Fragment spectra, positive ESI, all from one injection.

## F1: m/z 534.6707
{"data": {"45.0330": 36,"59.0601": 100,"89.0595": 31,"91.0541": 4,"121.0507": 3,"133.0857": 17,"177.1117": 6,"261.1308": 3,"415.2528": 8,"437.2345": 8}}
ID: Fragments with one fitting formula: 89.0595 C4H9O2+, 59.0601 C2H7N2+. Commonly read as 89.0595 (polyethylene glycol unit), though other structures fit. Observed at 382 s.

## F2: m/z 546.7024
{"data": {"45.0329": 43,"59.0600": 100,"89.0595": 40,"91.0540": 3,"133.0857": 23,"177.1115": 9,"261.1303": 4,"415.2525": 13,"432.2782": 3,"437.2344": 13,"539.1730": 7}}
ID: Fragments with one fitting formula: 89.0595 C4H9O2+, 59.0600 C2H7N2+. Commonly read as 89.0595 (polyethylene glycol unit), though other structures fit. Observed at 383 s.

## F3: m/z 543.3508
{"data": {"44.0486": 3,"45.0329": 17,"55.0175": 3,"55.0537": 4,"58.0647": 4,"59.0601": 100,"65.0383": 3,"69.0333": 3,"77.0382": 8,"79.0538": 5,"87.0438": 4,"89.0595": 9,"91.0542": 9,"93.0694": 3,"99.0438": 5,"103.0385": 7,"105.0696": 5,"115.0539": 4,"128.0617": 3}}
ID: Fragments with one fitting formula: 91.0542 C7H7+, 89.0595 C4H9O2+, 77.0382 C6H5+, 59.0601 C2H7N2+. Observed at 389 s.

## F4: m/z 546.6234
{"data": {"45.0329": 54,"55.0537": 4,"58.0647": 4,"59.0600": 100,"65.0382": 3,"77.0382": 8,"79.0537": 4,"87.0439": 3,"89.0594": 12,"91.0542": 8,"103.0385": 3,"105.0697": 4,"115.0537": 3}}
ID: Fragments with one fitting formula: 91.0542 C7H7+, 89.0594 C4H9O2+, 77.0382 C6H5+, 59.0600 C2H7N2+. Observed at 382 s.

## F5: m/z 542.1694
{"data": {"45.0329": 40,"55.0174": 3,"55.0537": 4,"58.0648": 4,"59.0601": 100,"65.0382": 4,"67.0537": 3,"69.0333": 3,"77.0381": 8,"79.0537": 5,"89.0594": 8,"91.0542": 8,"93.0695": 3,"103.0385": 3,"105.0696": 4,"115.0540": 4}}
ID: Fragments with one fitting formula: 91.0542 C7H7+, 89.0594 C4H9O2+, 59.0601 C2H7N2+. Observed at 381 s.

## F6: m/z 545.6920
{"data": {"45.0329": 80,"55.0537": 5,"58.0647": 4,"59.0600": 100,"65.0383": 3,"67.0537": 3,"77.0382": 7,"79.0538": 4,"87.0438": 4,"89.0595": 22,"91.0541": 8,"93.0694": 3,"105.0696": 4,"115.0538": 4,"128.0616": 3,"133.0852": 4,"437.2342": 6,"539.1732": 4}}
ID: Fragments with one fitting formula: 91.0541 C7H7+, 89.0595 C4H9O2+, 77.0382 C6H5+, 59.0600 C2H7N2+. Commonly read as 89.0595 (polyethylene glycol unit), though other structures fit. Observed at 383 s.

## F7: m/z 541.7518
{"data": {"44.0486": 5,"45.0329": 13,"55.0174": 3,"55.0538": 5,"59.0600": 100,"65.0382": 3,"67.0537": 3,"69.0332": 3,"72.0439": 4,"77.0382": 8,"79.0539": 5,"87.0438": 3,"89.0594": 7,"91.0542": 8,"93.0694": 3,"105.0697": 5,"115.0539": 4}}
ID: Fragments with one fitting formula: 105.0697 C8H9+, 91.0542 C7H7+, 89.0594 C4H9O2+, 77.0382 C6H5+, 59.0600 C2H7N2+. Observed at 392 s.

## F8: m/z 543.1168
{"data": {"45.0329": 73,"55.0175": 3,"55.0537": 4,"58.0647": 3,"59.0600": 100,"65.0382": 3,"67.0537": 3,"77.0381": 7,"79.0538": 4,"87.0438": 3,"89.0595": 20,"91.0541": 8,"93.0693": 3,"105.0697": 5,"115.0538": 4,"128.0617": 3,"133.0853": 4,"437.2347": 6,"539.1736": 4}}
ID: Fragments with one fitting formula: 91.0541 C7H7+, 89.0595 C4H9O2+, 59.0600 C2H7N2+. Commonly read as 89.0595 (polyethylene glycol unit), though other structures fit. Observed at 384 s.

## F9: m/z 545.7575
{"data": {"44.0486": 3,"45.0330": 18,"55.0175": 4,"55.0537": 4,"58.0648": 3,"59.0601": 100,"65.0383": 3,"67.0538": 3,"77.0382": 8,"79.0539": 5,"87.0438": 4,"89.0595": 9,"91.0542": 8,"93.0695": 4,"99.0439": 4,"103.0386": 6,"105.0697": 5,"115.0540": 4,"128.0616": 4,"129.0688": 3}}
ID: Fragments with one fitting formula: 105.0697 C8H9+, 103.0386 C4H7O3+, 91.0542 C7H7+, 89.0595 C4H9O2+, 77.0382 C6H5+, 59.0601 C2H7N2+. Observed at 389 s.

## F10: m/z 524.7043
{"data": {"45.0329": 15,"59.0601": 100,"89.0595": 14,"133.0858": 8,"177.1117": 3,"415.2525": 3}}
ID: Fragments with one fitting formula: 89.0595 C4H9O2+, 59.0601 C2H7N2+. Observed at 385 s.

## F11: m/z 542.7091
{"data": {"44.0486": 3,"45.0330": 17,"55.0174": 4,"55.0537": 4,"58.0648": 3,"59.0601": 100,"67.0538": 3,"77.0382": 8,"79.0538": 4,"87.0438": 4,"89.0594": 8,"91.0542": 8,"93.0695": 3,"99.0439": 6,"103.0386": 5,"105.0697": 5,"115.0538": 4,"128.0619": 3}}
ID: Fragments with one fitting formula: 99.0439 C5H7O2+, 91.0542 C7H7+, 89.0594 C4H9O2+, 77.0382 C6H5+, 59.0601 C2H7N2+. Observed at 388 s.

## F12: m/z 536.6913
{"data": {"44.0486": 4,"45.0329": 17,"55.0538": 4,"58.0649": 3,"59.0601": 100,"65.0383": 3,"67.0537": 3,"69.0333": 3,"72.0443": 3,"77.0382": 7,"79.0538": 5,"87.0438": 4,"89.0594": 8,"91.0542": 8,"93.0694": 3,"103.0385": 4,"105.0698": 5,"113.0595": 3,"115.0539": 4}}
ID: Fragments with one fitting formula: 91.0542 C7H7+, 89.0594 C4H9O2+, 77.0382 C6H5+, 59.0601 C2H7N2+. Observed at 390 s.

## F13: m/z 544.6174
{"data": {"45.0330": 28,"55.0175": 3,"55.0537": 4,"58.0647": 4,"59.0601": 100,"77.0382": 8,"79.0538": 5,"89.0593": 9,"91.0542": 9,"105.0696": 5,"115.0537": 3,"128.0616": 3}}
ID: Fragments with one fitting formula: 91.0542 C7H7+, 89.0593 C4H9O2+, 77.0382 C6H5+, 59.0601 C2H7N2+. Observed at 386 s.

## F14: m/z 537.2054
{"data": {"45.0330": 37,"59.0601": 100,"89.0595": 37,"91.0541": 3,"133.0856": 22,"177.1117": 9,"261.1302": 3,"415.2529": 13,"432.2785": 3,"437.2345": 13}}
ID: Fragments with one fitting formula: 89.0595 C4H9O2+, 59.0601 C2H7N2+. Commonly read as 89.0595 (polyethylene glycol unit), though other structures fit. Observed at 384 s.

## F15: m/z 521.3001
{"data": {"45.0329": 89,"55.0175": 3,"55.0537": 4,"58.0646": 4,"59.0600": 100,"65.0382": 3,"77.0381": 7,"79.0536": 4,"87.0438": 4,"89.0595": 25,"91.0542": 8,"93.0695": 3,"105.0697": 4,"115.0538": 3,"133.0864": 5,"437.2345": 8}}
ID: Fragments with one fitting formula: 91.0542 C7H7+, 89.0595 C4H9O2+, 59.0600 C2H7N2+. Commonly read as 89.0595 (polyethylene glycol unit), though other structures fit. Observed at 383 s.

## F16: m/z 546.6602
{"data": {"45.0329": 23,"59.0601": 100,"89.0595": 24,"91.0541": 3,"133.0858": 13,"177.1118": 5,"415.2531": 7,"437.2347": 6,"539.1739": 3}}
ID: Fragments with one fitting formula: 89.0595 C4H9O2+, 59.0601 C2H7N2+. Commonly read as 89.0595 (polyethylene glycol unit), though other structures fit. Observed at 385 s.

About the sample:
Species named by the depositors: Water
Material: river water passive sampler extract
Method: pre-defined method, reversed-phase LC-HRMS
